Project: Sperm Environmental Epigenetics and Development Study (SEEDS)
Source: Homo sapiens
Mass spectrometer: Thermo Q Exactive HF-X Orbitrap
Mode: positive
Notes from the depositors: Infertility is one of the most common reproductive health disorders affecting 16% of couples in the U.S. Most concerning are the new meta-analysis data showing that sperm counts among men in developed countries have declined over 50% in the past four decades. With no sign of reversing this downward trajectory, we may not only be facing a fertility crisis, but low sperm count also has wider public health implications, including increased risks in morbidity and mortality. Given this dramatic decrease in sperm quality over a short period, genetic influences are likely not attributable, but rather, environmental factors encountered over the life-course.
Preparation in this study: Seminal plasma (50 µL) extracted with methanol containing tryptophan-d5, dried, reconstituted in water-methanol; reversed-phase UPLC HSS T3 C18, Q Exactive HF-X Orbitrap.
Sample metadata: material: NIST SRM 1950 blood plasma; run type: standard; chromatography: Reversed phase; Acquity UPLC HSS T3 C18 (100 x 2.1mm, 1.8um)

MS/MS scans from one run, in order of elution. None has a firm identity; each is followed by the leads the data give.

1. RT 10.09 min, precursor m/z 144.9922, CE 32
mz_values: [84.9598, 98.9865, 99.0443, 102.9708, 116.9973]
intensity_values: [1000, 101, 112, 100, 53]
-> Likely inorganic or metal-containing ion. This scan alone may not settle the call. (p = 0.78) The spectrum may be mixed.

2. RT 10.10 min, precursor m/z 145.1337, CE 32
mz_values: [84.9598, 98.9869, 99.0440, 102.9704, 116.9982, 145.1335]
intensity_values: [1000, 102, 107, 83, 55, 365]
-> Best ion formula, uncertain: C7H17N2O+. Much of the strong signal is not assigned to this ion. The spectrum may be mixed.

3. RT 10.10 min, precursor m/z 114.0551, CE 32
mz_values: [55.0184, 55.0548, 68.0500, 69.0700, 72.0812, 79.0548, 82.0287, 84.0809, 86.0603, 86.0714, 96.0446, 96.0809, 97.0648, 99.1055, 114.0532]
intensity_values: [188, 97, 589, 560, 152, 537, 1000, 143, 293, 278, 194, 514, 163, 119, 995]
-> Likely formula C5H7NO2 ([M+H]+, ion C5H8NO2+). The spectrum may be mixed.

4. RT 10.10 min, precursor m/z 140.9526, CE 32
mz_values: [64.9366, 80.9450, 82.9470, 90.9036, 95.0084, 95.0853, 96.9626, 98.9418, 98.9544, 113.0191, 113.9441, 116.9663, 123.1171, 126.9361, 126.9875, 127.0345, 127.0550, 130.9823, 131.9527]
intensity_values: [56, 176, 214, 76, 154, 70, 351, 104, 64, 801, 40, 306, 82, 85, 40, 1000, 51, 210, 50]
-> Mass differences fit CO2 to 96.9626. No confident formula. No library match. The spectrum may be mixed.

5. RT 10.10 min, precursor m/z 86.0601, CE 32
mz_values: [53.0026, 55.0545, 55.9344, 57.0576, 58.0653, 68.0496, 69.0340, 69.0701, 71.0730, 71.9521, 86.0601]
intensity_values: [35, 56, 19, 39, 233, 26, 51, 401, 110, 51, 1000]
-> Likely formula C4H7NO ([M+H]+, ion C4H8NO+). The spectrum may be mixed.

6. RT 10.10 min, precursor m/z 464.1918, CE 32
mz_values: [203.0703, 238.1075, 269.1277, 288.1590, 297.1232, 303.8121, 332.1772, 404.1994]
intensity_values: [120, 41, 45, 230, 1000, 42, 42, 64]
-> Composition C23H30NO9+; not identified further. This scan alone may not settle the call. The spectrum may be mixed.

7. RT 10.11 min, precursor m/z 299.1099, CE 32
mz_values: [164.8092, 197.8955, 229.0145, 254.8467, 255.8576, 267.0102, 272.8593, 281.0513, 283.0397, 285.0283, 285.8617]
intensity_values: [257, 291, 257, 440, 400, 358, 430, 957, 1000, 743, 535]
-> Composition C12H20NaO7+; not identified further. This scan alone may not settle the call.

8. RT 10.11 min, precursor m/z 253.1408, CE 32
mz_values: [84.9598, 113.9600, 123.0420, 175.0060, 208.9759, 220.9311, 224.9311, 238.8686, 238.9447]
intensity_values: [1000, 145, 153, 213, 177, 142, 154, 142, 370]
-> Likely inorganic or metal-containing ion. (p = 0.80) The spectrum may be mixed.
